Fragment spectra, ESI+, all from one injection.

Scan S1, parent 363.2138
207.0989 1
235.1307 1
275.1974 49
301.2130 18 C18H30NaO2+ (CH2O3 lost)
303.1563 1
305.2082 2
317.2079 4 C18H30NaO3+ (CH2O2 lost)
345.2026 27 C19H30NaO4+ (H2O lost)
363.2131 100 precursor
C19H32NaO5+; most likely C19H32O5 as [M+Na]+. No structure assigned. Elutes at 8.1 min.

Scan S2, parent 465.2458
123.0413 49 C5H8NaO2+
181.0834 28 C8H14NaO3+
193.0833 30 C9H14NaO3+
223.0943 36
235.1303 44
237.1095 55
251.1251 46
277.1404 35
277.2132 38
293.1374 38 C16H21O5+
293.1728 50
335.1840 34
351.2126 100
405.2247 56
Tentative composition C23H38NaO8+. A better scan would help confirm this. Elutes at 8.2 min.

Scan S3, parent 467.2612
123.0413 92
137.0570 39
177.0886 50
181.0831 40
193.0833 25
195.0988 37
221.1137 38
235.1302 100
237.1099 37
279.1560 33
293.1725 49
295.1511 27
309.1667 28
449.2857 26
Tentative formulas, best first: C23H40NaO8+ 0.15. Elutes at 8.2 min.

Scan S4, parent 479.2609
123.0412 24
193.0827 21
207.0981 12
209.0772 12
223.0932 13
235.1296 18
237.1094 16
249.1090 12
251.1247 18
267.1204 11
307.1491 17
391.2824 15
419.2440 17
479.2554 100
Tentative formulas, best first: C24H40NaO8+ 0.15. Elutes at 8.2 min.

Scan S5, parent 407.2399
123.0412 12 C5H8NaO2+
179.0679 8 C8H12NaO3+
181.0828 10 C8H14NaO3+
193.0828 13 C9H14NaO3+
205.1195 12 C11H18NaO2+
235.1299 9 C12H20NaO3+
277.1407 10 C14H22NaO4+
277.1750 7 C15H26NaO3+
293.1346 8 C14H22NaO5+
319.2226 8 C18H32NaO3+ (C3H4O3 lost)
347.1802 8 C18H28NaO5+ (C3H8O lost)
349.1963 10 C18H30NaO5+ (C3H6O lost)
389.2290 10 C21H34NaO5+ (H2O lost)
407.2416 100 precursor
Tentative composition C21H36NaO6+. A better scan would help confirm this. Elutes at 8.2 min.

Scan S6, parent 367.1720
109.1008 10 C8H13+
111.0799 12 C7H11O+
121.0619 15 C6H10NaO+
123.0413 100 C5H8NaO2+
123.0802 12
137.0570 77 C6H10NaO2+
137.0955 13 C9H13O+
165.0520 13 C7H10NaO3+
177.0885 11 C9H14NaO2+
179.0679 24 C8H12NaO3+
196.0699 12
237.1094 85
321.2408 15
367.1707 49 precursor
C17H28NaO7+; most likely C17H28O7 as [M+Na]+. No structure assigned. A better scan would help confirm this. Elutes at 8.3 min.

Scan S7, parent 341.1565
109.1007 35 C8H13+
121.0618 44 C6H10NaO+
123.0412 50 C5H8NaO2+
123.1167 13 C9H15+
137.0570 100 C6H10NaO2+
139.0364 14 C5H8NaO3+
196.0703 23
211.0932 50 C9H16NaO4+
277.2155 36
279.2325 10
281.2108 13
287.2004 16
305.2105 44
341.1615 29
Tentative composition C15H26NaO7+. Elutes at 8.3 min.

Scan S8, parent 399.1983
121.0621 11 C6H10NaO+
123.0414 20 C5H8NaO2+
137.0572 13 C6H10NaO2+
139.0362 10 C5H8NaO3+
165.0515 3
177.0886 3
186.0488 3
196.0702 7
197.0781 28 C8H14NaO4+
211.0937 17 C9H16NaO4+
237.1099 3
239.0886 7 C10H16NaO5+
269.1355 100
311.1457 7
Tentative composition C18H32NaO8+. A better scan would help confirm this. Elutes at 8.3 min.

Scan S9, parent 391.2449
149.0228 4 C8H5O3+
179.0676 3 C8H12NaO3+
181.0825 2 C8H14NaO3+
193.0832 4 C9H14NaO3+
277.1401 6 C14H22NaO4+
303.1909 2 C17H28NaO3+ (C4H8O2 lost)
303.2280 13 C18H32NaO2+ (C3H4O3 lost)
329.2440 4 C20H34NaO2+ (CH2O3 lost)
331.1876 8 C18H28NaO4+ (C3H8O lost)
333.2012 4 C18H30NaO4+ (C3H6O lost)
345.2391 3 C20H34NaO3+ (CH2O2 lost)
347.2162 2 C19H32NaO4+ (C2H4O lost)
373.2338 8 C21H34NaO4+ (H2O lost)
391.2424 100 precursor
C21H36NaO5+; most likely C21H36O5 as [M+Na]+. No structure assigned. Elutes at 8.4 min.

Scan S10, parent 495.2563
121.0617 28 C6H10NaO+
123.0411 100 C5H8NaO2+
137.0571 36 C6H10NaO2+
163.0725 25 C8H12NaO2+
177.0882 25 C9H14NaO2+
193.0828 50 C9H14NaO3+
207.0995 26
209.0774 42 C9H14NaO4+
221.1139 37 C11H18NaO3+
223.0926 34 C10H16NaO4+
237.1092 47 C11H18NaO4+
251.1249 60
267.1173 35
307.1506 25
Tentative composition C24H40NaO9+. Another ion of the same compound would help confirm this. Elutes at 8.4 min.

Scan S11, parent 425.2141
123.0412 96 C5H8NaO2+
123.0802 26
137.0568 65 C6H10NaO2+
139.0729 20 C6H12NaO2+
177.0880 61 C9H14NaO2+
179.1050 22 C11H15O2+
181.0839 20
209.0783 20 C9H14NaO4+
219.1347 55 C12H20NaO2+
221.1142 20 C11H18NaO3+
235.1299 53 C12H20NaO3+
237.1090 100 C11H18NaO4+
239.0884 25 C10H16NaO5+
295.1507 31
C20H34NaO8+; most likely C20H34O8 as [M+Na]+. No structure assigned. Elutes at 8.4 min.

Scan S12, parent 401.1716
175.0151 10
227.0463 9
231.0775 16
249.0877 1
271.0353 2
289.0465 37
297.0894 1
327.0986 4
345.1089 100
Tentative formulas, best first: C19H30O7P+ 0.41; C24H26NaO4+ 0.12. Neutral losses: C4H8 to 345.1089. Elutes at 8.4 min.

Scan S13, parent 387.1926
83.0488 3
101.0593 2
175.0151 15
227.0463 2
231.0776 8
275.0673 11
331.1296 100 C17H19N2O5+ (C4H8 lost)
387.1935 4 precursor
Tentative composition C21H27N2O5+. A better scan would help confirm this. Elutes at 8.4 min.

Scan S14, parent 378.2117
71.0491 41 C4H7O+
85.0646 40 C5H9O+
97.0644 72 C6H9O+
99.0436 78 C5H7O2+
101.0592 57 C5H9O2+
111.0797 30 C7H11O+
113.0591 56 C6H9O2+
115.0754 63 C6H11O2+
123.0796 39
131.0697 33 C6H11O3+
141.0904 100 C8H13O2+
248.1696 34
320.1908 33
360.2230 95
Tentative composition C17H32NO8+. A better scan would help confirm this. Elutes at 8.5 min.

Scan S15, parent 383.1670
109.1007 15 C8H13+
121.0620 47 C6H10NaO+
123.0411 87 C5H8NaO2+
123.0798 14
135.0778 29 C7H12NaO+
137.0568 100 C6H10NaO2+
151.0726 10 C7H12NaO2+
177.0884 24 C9H14NaO2+
179.0670 34 C8H12NaO3+
196.0691 12
197.0775 30 C8H14NaO4+
237.1082 21 C11H18NaO4+
253.1041 22
323.1805 11
Tentative composition C17H28NaO8+. Another ion of the same compound would help confirm this. Elutes at 8.5 min.

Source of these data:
Instrument: LTQ Orbitrap Elite
Run type: standard
Material: sea spray aerosol on filter
Data set: IB2020 Ocean-Air transport Non-targted MS/MS pos/neg mode (Full Dataset)
Repository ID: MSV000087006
